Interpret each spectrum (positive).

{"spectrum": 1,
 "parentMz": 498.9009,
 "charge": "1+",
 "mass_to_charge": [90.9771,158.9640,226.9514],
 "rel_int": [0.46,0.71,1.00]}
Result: Reads as salt cluster ion (C7H3O10F6Na6+). RT 106 s.

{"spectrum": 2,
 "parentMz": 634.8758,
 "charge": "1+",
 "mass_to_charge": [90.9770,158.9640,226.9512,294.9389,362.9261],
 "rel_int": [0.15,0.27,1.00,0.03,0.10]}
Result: Reads as inorganic or metal-containing ion. RT 107 s.

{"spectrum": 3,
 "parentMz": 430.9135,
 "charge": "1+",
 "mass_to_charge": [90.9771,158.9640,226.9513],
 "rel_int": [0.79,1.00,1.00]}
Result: Reads as inorganic or metal-containing ion. RT 107 s.

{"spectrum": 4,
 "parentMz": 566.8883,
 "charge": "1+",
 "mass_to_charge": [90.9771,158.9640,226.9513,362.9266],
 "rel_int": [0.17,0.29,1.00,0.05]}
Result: Reads as inorganic or metal-containing ion. RT 107 s.

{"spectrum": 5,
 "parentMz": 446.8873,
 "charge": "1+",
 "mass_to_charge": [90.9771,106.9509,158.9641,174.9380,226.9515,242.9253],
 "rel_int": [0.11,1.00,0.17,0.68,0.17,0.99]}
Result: Reads as inorganic or metal-containing ion. RT 107 s.

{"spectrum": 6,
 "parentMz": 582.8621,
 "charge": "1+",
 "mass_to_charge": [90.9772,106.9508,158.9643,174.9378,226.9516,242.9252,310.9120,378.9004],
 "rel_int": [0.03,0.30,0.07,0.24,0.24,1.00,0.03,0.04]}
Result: Reads as inorganic or metal-containing ion. RT 107 s.

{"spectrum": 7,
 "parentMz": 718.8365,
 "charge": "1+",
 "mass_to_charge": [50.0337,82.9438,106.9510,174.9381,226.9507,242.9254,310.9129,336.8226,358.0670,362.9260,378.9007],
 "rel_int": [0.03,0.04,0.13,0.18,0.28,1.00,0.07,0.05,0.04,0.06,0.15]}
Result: Reads as salt cluster ion (C10H10O20Na10K+). RT 108 s.

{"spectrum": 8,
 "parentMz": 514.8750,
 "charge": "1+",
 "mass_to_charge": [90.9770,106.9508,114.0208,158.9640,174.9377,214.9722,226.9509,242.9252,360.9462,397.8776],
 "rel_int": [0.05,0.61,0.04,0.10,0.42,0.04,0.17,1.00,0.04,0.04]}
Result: Reads as inorganic or metal-containing ion. RT 108 s.

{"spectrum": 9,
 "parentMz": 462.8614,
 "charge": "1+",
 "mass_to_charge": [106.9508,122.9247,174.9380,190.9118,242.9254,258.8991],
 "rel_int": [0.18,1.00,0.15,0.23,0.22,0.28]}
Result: Reads as inorganic or metal-containing ion. RT 108 s.

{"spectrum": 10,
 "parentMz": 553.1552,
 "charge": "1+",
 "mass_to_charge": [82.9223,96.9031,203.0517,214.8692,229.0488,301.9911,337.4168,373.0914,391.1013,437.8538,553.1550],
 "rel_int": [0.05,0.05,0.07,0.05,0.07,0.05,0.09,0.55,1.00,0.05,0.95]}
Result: Precursor loses C6H10O5 to 391.1013, C6H12O6 to 373.0914. Ion formula probably C25H29O14+. RT 114 s.

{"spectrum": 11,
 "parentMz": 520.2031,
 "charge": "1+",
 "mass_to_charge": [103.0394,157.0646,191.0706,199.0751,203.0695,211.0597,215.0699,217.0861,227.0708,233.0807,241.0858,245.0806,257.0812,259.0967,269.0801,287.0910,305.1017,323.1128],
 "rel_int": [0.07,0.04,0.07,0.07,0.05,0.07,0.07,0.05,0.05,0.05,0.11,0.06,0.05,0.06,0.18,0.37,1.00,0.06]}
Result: Main product ions: 269.0801 C16H13O4+, 241.0858 C15H13O3+. Ion formula probably C22H34NO13+. Much of the strong signal is not assigned to this ion. RT 116 s.

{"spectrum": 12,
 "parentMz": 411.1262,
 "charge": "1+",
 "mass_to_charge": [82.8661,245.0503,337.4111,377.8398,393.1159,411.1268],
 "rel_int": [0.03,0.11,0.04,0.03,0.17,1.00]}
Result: Precursor loses H2O to 393.1159. Assigned ions: 393.1159 C17H22NaO9+, 245.0503 C6H13O10+. Ion formula probably C17H24NaO10+. RT 117 s.

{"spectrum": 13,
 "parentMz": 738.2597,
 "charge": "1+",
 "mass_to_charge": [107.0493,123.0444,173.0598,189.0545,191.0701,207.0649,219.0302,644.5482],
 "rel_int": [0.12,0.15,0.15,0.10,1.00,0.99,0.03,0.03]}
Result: Ion formula probably C34H44NO17+. RT 217 s.

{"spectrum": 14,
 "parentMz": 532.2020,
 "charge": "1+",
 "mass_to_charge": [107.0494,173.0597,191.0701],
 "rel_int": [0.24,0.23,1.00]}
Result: Ion formula probably C21H35NNaO13+. This ion alone may not settle the call. RT 222 s.

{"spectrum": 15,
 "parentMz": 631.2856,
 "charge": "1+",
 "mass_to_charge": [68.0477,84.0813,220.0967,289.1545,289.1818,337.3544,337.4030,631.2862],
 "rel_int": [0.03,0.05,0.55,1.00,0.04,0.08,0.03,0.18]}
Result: By mass alone: 84.0813 C5H10N+. Formula candidates: C32H43N2O11+ (score 0.10, explains 73%). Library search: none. RT 228 s.

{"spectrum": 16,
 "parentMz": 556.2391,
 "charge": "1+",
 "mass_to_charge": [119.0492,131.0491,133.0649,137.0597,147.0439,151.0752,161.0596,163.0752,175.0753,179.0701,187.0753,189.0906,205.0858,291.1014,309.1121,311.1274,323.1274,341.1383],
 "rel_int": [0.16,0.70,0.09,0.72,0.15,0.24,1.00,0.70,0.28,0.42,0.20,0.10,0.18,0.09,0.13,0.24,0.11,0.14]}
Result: [M+NH4]+ of C26H34O12; a weak lead is COc1cc(C(OC2OC(CO)C(O)C(O)C2O)C(CO)Oc2ccc(C=CCO)cc2OC)ccc1O or something close to it. RT 229 s.
Possible structures for C26H34O12 [M+NH4]+ (probability): 0.30 Citrusin A, COc1cc(C=CCO)ccc1OC(CO)C(O)c1ccc(OC2OC(CO)C(O)C(O)C2O)c(OC)c1; 0.13 COc1ccc(C(OC2OC(CO)C(O)C(O)C2O)C(CO)Oc2ccc(C=CCO)cc2OC)cc1O; 0.11 COc1cc(C(OC2OC(CO)C(O)C(O)C2O)C(CO)Oc2ccc(C=CCO)cc2OC)ccc1O; 0.07 COc1cc(C(O)C(CO)Oc2ccc(C=CCOC3OC(CO)C(O)C(O)C3O)cc2OC)ccc1O; 0.07 COc1cc(C(O)C(COC2OC(CO)C(O)C(O)C2O)Oc2ccc(C=CCO)cc2OC)ccc1O; 0.32 other

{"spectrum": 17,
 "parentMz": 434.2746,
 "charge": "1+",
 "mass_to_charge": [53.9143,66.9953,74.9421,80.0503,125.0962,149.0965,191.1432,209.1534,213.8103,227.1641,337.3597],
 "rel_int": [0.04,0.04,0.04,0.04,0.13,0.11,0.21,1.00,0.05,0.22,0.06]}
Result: Likely formula C21H36O8 ([M+NH4]+, ion C21H40NO8+). RT 234 s.

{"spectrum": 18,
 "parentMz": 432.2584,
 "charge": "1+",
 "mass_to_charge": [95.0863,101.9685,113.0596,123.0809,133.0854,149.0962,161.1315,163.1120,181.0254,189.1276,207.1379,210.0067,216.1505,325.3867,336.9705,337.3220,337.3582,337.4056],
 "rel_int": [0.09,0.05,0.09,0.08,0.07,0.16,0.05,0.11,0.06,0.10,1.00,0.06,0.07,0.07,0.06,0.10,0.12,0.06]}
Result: Likely formula C21H34O8 ([M+NH4]+, ion C21H38NO8+). A better scan would help confirm this. RT 236 s.

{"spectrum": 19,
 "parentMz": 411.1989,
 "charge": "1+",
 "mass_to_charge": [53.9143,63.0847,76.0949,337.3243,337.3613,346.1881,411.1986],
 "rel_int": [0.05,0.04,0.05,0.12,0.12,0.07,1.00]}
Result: Ion formula C19H32NaO8+; adduct and structure open. A better scan would help confirm this. RT 244 s.

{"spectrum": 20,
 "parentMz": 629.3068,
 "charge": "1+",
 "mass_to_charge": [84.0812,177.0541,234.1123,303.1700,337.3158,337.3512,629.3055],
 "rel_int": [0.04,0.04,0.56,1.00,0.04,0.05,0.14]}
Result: Formula candidates: C33H45N2O10+ (score 0.11, explains 63%). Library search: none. RT 244 s.

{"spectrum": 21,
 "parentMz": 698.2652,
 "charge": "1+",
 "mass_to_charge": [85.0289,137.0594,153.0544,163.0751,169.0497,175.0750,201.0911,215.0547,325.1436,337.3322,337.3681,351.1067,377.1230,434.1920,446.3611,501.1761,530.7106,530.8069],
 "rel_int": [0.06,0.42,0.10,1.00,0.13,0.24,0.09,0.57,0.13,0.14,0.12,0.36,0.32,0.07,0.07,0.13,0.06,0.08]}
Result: Ion formula probably C32H44NO16+. RT 246 s.

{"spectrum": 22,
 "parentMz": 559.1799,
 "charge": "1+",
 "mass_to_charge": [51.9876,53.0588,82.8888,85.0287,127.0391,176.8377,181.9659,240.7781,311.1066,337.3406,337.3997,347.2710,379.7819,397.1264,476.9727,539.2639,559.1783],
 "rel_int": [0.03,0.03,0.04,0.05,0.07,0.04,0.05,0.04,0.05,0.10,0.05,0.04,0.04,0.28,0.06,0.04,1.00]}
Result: Precursor loses C6H10O5 to 397.1264. Ion formula C26H32NaO12+; adduct and structure open. A better scan would help confirm this. RT 251 s.

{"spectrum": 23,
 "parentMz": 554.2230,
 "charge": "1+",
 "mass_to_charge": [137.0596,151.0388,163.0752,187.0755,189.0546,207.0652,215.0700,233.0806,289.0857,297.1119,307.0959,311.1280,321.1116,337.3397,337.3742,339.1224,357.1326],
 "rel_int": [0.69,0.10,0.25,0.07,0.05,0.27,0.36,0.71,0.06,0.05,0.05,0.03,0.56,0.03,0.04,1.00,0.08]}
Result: Assigned ions: 233.0806 C13H13O4+, 215.0700 C13H11O3+, 137.0596 C8H9O2+. Likely formula C26H32O12 ([M+NH4]+, ion C26H36NO12+). RT 252 s.

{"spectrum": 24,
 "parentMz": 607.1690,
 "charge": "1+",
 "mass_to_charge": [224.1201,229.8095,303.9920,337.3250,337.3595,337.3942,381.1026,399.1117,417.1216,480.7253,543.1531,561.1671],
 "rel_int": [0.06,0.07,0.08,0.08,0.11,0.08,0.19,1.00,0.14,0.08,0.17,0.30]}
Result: Precursor loses CH2O2 + H2O to 543.1531. Ion formula probably C28H31O15+. A better scan would help confirm this. RT 254 s.

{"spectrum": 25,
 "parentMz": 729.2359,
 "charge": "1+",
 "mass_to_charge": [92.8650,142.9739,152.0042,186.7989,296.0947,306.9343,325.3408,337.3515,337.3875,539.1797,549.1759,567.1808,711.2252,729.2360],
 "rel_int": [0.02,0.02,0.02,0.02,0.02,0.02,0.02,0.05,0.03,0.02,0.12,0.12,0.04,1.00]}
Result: Precursor loses H2O to 711.2252. Ion formula C34H42NaO16+; adduct and structure open. This ion alone may not settle the call. RT 256 s.

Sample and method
Organism or sample type: Psilotum nudum
Instrument: Orbitrap Fusion
Study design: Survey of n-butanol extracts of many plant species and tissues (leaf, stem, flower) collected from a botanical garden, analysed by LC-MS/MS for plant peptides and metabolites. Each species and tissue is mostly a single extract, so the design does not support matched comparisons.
Material: stem
Setting: botanical garden, adult live plants
Title: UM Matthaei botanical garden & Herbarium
